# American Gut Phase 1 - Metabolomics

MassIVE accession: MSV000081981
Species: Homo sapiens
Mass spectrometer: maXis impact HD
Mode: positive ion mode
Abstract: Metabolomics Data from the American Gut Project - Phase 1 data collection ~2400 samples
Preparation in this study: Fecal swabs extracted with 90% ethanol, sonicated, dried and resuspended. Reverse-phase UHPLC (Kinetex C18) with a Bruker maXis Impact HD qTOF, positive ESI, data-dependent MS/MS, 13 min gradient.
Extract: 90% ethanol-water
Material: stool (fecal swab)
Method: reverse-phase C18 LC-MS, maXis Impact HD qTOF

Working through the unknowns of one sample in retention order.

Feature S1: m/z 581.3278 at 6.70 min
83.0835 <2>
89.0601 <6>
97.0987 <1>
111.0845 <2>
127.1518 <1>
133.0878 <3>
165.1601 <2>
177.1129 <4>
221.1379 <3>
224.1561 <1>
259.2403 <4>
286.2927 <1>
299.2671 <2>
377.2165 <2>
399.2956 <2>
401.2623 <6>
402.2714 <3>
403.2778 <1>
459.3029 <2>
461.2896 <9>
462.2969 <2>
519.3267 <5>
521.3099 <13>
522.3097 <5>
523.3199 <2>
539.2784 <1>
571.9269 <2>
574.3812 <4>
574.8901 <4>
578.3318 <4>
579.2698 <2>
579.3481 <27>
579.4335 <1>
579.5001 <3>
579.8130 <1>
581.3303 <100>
Tentative composition C29H50NaO10+. A better scan would help confirm this.

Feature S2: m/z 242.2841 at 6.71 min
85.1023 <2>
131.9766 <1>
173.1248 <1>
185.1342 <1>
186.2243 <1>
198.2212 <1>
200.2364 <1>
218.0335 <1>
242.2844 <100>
Composition C16H36N+; not identified further.

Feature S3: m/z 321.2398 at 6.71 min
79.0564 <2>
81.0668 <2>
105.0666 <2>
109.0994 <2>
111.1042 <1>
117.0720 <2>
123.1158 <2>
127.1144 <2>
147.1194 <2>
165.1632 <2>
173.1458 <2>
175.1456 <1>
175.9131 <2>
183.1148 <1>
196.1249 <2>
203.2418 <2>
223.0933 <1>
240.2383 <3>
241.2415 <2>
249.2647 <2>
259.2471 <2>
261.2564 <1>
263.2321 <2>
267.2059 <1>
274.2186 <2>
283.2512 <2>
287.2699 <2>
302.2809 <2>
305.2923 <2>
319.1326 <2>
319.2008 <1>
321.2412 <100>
Tentative composition C18H34NaO3+. A better scan would help confirm this.

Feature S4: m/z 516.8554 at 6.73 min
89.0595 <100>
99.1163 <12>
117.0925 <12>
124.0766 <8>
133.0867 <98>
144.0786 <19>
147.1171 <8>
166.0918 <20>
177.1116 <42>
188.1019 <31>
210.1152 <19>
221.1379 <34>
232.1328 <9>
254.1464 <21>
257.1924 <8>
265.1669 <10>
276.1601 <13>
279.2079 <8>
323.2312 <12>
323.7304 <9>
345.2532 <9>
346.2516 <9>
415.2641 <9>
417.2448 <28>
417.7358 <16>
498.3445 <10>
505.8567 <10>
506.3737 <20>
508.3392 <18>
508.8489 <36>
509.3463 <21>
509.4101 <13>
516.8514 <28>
Fragments with one fitting formula: 147.1171 C11H15+, 99.1163 C7H15+, 89.0595 C4H9O2+. Often a marker: 89.0595 (polyethylene glycol unit); isomers are possible.

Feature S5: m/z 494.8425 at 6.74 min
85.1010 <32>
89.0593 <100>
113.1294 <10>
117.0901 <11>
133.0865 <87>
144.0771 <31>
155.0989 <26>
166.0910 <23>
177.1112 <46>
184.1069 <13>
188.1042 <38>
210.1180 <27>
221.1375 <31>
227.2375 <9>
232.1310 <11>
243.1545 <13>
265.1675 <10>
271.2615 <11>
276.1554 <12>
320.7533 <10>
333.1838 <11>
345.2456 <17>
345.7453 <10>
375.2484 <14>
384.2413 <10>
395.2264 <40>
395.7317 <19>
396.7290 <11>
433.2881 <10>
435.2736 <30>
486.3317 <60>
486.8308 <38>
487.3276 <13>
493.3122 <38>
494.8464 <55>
Fragments with one fitting formula: 89.0593 C4H9O2+, 85.1010 C6H13+. Often a marker: 89.0593 (polyethylene glycol unit); isomers are possible.

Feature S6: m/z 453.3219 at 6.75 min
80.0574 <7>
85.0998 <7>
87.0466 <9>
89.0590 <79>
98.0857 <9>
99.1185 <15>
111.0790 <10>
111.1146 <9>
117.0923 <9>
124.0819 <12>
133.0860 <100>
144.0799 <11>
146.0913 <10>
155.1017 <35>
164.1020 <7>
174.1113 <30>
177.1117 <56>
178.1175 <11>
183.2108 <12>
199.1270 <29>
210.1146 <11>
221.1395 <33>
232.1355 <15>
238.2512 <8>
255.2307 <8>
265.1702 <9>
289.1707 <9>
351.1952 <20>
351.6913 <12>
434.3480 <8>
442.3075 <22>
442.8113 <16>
Tentative formulas, best first: C26H45O6+, score 0.16. Fragments with one fitting formula: 144.0799 C10H10N+, 133.0860 C6H13O3+, 89.0590 C4H9O2+. Often a marker: 133.0860 (polyethylene glycol unit), 89.0590 (polyethylene glycol unit); isomers are possible.

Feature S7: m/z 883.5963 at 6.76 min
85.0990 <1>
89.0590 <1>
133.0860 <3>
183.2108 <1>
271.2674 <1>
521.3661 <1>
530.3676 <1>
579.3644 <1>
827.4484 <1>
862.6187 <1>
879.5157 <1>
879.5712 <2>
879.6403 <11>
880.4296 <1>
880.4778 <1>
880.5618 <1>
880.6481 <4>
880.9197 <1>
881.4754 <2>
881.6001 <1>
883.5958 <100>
Tentative composition C43H88NaO16+. Another ion of the same compound would help confirm this.

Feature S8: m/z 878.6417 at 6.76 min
85.1016 <3> <C6H13+>
87.0420 <2>
89.0589 <25> <C4H9O2+>
97.1000 <4>
111.1166 <4> <C8H15+>
113.1313 <2>
117.0927 <5>
119.0834 <2>
133.0854 <23> <C6H13O3+>
135.1004 <2> <C6H15O3+>
147.0743 <2>
157.1013 <2> <C12H13+>
159.1168 <2> <C12H15+>
177.1101 <10>
178.1154 <3>
183.2087 <2>
215.1824 <2>
221.1361 <4>
222.1473 <2>
227.2358 <4> <C15H31O+>
271.1429 <2>
309.1861 <2>
315.2927 <6> <C22H37N+•>
370.1979 <2>
464.2769 <5>
466.2617 <2>
515.3410 <2> <C24H51O11+>
575.3714 <2>
861.6311 <5>
862.6111 <2> <C42H88NO16+ loss of CH4>
864.6506 <2>
875.5552 <2>
875.6549 <2>
876.4532 <3>
876.8466 <2>
878.6409 <100> <C43H92NO16+ precursor>
Tentative composition C43H92NO16+. (p = 0.74)

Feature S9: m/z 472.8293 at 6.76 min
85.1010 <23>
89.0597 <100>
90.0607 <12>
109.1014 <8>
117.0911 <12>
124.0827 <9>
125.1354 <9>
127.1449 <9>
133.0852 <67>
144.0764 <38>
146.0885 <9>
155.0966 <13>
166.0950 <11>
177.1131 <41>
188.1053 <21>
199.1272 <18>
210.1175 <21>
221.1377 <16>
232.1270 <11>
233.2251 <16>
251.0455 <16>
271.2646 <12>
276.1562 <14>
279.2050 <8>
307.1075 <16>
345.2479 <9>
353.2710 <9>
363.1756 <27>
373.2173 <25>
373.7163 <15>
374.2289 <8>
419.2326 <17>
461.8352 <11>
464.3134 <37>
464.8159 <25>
Fragments with one fitting formula: 144.0764 C5H10N3O2+, 117.0911 C6H13O2+, 109.1014 C8H13+, 89.0597 C4H9O2+, 85.1010 C6H13+. Often a marker: 89.0597 (polyethylene glycol unit); isomers are possible.

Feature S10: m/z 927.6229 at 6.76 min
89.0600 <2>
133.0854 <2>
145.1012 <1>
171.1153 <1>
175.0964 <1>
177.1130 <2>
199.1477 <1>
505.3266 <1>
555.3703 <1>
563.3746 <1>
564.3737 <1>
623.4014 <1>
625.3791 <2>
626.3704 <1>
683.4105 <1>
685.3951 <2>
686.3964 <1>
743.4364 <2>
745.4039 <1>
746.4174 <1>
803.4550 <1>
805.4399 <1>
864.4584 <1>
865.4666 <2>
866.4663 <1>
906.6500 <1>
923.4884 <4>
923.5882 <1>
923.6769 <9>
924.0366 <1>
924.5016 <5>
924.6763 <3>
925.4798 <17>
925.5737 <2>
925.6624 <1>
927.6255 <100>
Fragments with one fitting formula: 145.1012 C11H13+, 133.0854 C6H13O3+, 89.0600 C4H9O2+.

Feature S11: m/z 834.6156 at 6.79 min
85.1013 <3> <C6H13+>
87.0435 <5> <C4H7O2+>
89.0594 <28> <C4H9O2+>
90.0630 <3>
117.0919 <4>
131.0705 <3> <C6H11O3+>
133.0862 <24> <C6H13O3+>
135.1150 <1>
177.1136 <11> <C11H15NO+•>
183.1200 <1>
183.2094 <3>
185.1333 <2>
221.1367 <3>
227.1797 <2> <C17H23+>
271.2622 <3> <C17H35O2+>
309.1915 <2> <C14H29O7+>
338.2930 <1>
497.2838 <4>
539.3416 <2>
599.3578 <2>
600.3582 <1>
657.4136 <1>
659.3826 <2>
715.4079 <1>
717.4226 <2>
719.3970 <2>
775.4161 <2>
777.4555 <3>
778.4448 <2>
779.4188 <5>
817.5857 <6> <C41H85O15+ loss of NH3>
818.5938 <2>
831.4976 <1>
832.4055 <1>
832.5366 <3>
834.6178 <100> <C41H88NO15+ precursor>
Tentative composition C41H88NO15+. A better scan would help confirm this. (p = 0.74)

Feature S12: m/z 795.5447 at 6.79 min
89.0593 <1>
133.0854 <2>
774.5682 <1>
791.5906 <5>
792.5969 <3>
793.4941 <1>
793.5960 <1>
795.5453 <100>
Composition C39H80NaO14+; not identified further. Another ion of the same compound would help confirm this.

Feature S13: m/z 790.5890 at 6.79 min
85.1006 <2> <C6H13+>
87.0430 <5> <C4H7O2+>
89.0597 <21> <C4H9O2+>
99.1165 <3> <C7H15+>
111.1155 <1>
113.1336 <2>
117.0898 <3> <C6H13O2+>
127.1486 <1> <C9H19+>
131.0718 <1>
133.0859 <21> <C6H13O3+>
135.0929 <1>
169.0830 <1>
177.1127 <8> <C8H17O4+>
178.1140 <1>
181.1605 <1>
183.2105 <6> <C13H27+>
197.1346 <1>
221.1372 <3> <C10H21O5+>
227.2386 <1>
264.2705 <1>
265.1611 <1>
271.2617 <2> <C17H35O2+>
272.2677 <1>
310.1981 <1>
315.2960 <1>
316.3231 <1>
482.2801 <1>
591.3530 <1>
673.3837 <1>
772.5495 <1>
773.5597 <8> <C39H81O14+ loss of NH3>
774.5582 <3> <C38H80NO14+ loss of CH4>
775.5696 <1>
787.4783 <1>
788.5273 <1>
790.5903 <100> <C39H84NO14+ precursor>
Ion C39H84NO14+, likely [M+NH4]+ of C39H80O14; structure open. Class: Organooxygen compounds. (p = 0.89).
Candidates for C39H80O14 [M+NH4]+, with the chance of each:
- CCCCCCCCCCCCCOCCOCCOCCOCCOCCOCCOCCOCCOCCOCCOCCOCCOCCO, p=0.37
- CC(C)CCCCCCCCCCOCCOCCOCCOCCOCCOCCOCCOCCOCCOCCOCCOCCOCCO, p=0.06
- something else, p=0.57

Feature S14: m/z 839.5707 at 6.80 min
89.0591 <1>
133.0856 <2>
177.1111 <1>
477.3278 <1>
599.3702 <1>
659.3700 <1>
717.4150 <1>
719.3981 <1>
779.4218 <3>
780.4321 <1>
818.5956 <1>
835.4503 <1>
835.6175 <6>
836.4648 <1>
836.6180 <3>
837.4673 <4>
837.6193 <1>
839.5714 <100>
Tentative composition C41H84NaO15+. Another ion of the same compound would help confirm this.

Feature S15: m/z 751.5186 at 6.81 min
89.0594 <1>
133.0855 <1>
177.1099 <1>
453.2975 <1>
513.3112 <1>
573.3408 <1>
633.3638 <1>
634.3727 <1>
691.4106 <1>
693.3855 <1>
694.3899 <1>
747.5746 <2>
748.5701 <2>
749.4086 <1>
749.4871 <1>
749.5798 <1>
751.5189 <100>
Composition C37H76NaO13+; not identified further. Another ion of the same compound would help confirm this.

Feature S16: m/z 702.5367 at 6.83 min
83.0862 <1> <C6H11+>
85.1007 <4> <C6H13+>
87.0449 <2> <C4H7O2+>
89.0596 <20> <C4H9O2+>
99.1181 <1>
107.0717 <1>
113.1341 <2>
117.0927 <1>
127.1479 <1> <C9H19+>
131.0681 <1>
133.0853 <18> <C6H13O3+>
134.0888 <2>
135.1024 <1>
141.1638 <1>
177.1120 <7> <C8H17O4+>
178.1174 <1>
183.2123 <2>
221.1364 <3>
222.1416 <1>
227.2381 <1>
255.2350 <1>
309.1975 <2>
310.2112 <1>
315.2916 <1>
361.2701 <6>
362.2723 <1>
363.2834 <1>
397.2486 <1>
415.2477 <1>
503.2933 <1>
503.3273 <1>
509.3924 <1>
685.5092 <17> <C35H73O12+ loss of NH3>
686.5148 <5>
687.5010 <1>
702.5361 <100> <C35H76NO12+ precursor>
Tentative composition C35H76NO12+. A better scan would help confirm this. (p = 0.72).
Candidates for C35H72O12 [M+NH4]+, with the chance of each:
- CCCCCCCCCCCCCOCCOCCOCCOCCOCCOCCOCCOCCOCCOCCOCCO, p=0.13
- something else, p=0.87
